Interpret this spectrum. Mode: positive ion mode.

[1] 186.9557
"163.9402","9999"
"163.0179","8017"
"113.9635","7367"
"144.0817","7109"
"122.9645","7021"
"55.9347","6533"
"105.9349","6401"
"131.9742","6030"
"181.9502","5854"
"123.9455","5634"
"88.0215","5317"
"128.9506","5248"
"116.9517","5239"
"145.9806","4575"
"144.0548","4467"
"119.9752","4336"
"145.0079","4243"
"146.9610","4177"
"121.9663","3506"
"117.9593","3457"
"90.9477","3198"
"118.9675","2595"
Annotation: Reads as inorganic or metal-containing ion. Estimated probability 0.80. Eluted at 746 s.

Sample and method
Organism or sample type: Ovis aries
Mass spectrometer: Q Exactive
This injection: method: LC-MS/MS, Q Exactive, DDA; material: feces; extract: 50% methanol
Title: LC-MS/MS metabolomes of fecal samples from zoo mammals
